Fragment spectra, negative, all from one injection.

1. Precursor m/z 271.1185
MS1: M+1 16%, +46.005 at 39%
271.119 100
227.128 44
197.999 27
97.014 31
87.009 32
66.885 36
Tentative composition C13H19O6-. A better scan would help confirm this. Estimated probability 0.69. Observed at 14 s. CE 30.
Fragment ions: m/z 271.119 precursor; m/z 227.128 C12H19O4- (loss of CO2); m/z 97.014 CH5O5- (loss of C12H14O); m/z 87.009 C3H3O3- (loss of C10H16O3)

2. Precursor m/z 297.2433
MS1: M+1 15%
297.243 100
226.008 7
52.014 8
Composition C18H33O3-; not identified further. A better scan would help confirm this. Observed at 14 s. CE 30.

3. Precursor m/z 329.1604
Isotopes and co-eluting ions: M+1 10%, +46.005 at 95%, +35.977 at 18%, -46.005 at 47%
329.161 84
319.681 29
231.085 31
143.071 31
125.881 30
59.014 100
Tentative composition C16H25O7-. A better scan would help confirm this. Estimated probability 0.85. Observed at 14 s. CE 30.
Fragment ions: m/z 329.161 precursor; m/z 143.071 C7H11O3- (loss of C9H14O4); m/z 59.014 C2H3O2-

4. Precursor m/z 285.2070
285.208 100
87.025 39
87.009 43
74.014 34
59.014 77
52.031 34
Tentative composition C16H29O4-. Estimated probability 0.86. The spectrum may be mixed. Observed at 14 s. CE 30.
Fragment ions: m/z 285.208 precursor; m/z 87.009 C3H3O3- (loss of C13H26O); m/z 59.014 C2H3O2-

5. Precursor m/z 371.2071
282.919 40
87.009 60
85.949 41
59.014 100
Tentative composition C19H31O7-. Estimated probability 0.78. The spectrum may be mixed. Observed at 14 s. CE 30.
Fragment ions: m/z 87.009 C3H3O3-; m/z 59.014 C2H3O2-

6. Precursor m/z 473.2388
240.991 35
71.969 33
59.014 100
Tentative composition C23H37O10-. Another ion of the same compound would help confirm this. Estimated probability 0.80. The spectrum may be mixed. Observed at 14 s. CE 30.
Fragment ions: m/z 59.014 C2H3O2-

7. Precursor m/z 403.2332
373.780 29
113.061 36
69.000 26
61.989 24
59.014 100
Tentative composition C20H35O8-. Estimated probability 0.82. The spectrum may be mixed. Observed at 14 s. CE 30.
Fragment ions: m/z 113.061 C6H9O2-; m/z 59.014 C2H3O2-

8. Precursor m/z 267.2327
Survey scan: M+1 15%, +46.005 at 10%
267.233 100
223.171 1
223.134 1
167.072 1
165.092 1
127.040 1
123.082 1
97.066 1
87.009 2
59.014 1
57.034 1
C17H31O2-; most likely C17H32O2 as [M-H]-. No structure assigned. Estimated probability 0.86. Observed at 15 s. CE 30.
Fragment ions: m/z 267.233 precursor; m/z 223.171 C14H23O2- (loss of C3H8); m/z 123.082 C8H11O- (loss of C9H20O); m/z 97.066 C6H9O- (loss of C11H22O); m/z 59.014 C2H3O2-; m/z 57.034 C3H5O-

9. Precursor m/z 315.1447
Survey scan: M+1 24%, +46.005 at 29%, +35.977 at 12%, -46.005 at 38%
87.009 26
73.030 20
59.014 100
Tentative composition C15H23O7-. Estimated probability 0.86. Observed at 15 s. CE 30.
Fragment ions: m/z 87.009 C3H3O3-; m/z 73.030 C3H5O2-; m/z 59.014 C2H3O2-

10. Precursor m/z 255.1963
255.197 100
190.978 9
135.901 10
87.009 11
Tentative composition C15H27O3-. The spectrum may be mixed. Observed at 15 s. CE 30.

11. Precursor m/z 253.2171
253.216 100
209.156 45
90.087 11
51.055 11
Composition C16H29O2-; not identified further. The spectrum may be mixed. Observed at 15 s. CE 30.

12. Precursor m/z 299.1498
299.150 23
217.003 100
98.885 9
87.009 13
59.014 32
Tentative composition C15H23O6-. Another ion of the same compound would help confirm this. The spectrum may be mixed. Observed at 15 s. CE 30.

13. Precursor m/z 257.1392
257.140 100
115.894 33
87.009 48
Composition C13H21O5-; not identified further. A better scan would help confirm this. Estimated probability 0.92. The spectrum may be mixed. Observed at 15 s. CE 30.
Fragment ions: m/z 257.140 precursor; m/z 87.009 C3H3O3- (loss of C10H18O2)

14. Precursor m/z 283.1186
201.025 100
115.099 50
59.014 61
Composition C14H19O6-; not identified further. A better scan would help confirm this. The spectrum may be mixed. Observed at 15 s. CE 30.

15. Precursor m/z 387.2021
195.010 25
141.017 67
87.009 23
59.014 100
Tentative composition C19H31O8-. Estimated probability 0.73. The spectrum may be mixed. Observed at 15 s. CE 30.
Fragment ions: m/z 87.009 C3H3O3-; m/z 59.014 C2H3O2-

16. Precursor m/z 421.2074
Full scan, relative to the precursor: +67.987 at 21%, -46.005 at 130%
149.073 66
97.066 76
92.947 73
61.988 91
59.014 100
Tentative composition C19H33O10-. Some main peaks are unassigned, so the spectrum may be mixed. Observed at 15 s. CE 30.

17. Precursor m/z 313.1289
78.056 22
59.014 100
Tentative composition C15H21O7-. A better scan would help confirm this. Estimated probability 0.88. The spectrum may be mixed. Observed at 16 s. CE 30.
Fragment ions: m/z 59.014 C2H3O2-

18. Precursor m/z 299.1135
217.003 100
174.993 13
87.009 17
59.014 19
Tentative composition C14H19O7-. Another ion of the same compound would help confirm this. Some main peaks are unassigned, so the spectrum may be mixed. The spectrum may be mixed. Observed at 16 s. CE 30.

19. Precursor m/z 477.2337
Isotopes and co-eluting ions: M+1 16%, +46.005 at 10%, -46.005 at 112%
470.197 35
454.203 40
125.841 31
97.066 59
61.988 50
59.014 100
Composition C22H37O11-; not identified further. A better scan would help confirm this. Estimated probability 0.92. Observed at 16 s. CE 30.
Fragment ions: m/z 97.066 C6H9O-; m/z 59.014 C2H3O2-

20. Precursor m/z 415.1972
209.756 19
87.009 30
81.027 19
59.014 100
Composition C20H31O9-; not identified further. A better scan would help confirm this. Estimated probability 0.98. The spectrum may be mixed. Observed at 16 s. CE 30.
Fragment ions: m/z 87.009 C3H3O3-; m/z 59.014 C2H3O2-

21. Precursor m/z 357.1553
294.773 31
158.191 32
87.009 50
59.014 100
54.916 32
Tentative composition C17H25O8-. Estimated probability 0.73. The spectrum may be mixed. Observed at 16 s. CE 30.
Fragment ions: m/z 87.009 C3H3O3-; m/z 59.014 C2H3O2-

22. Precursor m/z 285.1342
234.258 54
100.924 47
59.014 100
Composition C14H21O6-; not identified further. A better scan would help confirm this. The spectrum may be mixed. Observed at 16 s. CE 30.

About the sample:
Sample origin: Caenorhabditis elegans
Acquired on: Thermo Orbitrap ID-X Tribrid
Study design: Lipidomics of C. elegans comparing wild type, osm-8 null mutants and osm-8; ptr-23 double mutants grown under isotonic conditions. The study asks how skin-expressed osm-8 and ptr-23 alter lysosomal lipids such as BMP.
Medium: NGM plates with OP50, 51 mM NaCl
Time: day 1 adult
Method: negative mode lipidomics, C18
Genotype: osm-8(dr170) mutant
Material: whole worms (day 1 adults)
Title: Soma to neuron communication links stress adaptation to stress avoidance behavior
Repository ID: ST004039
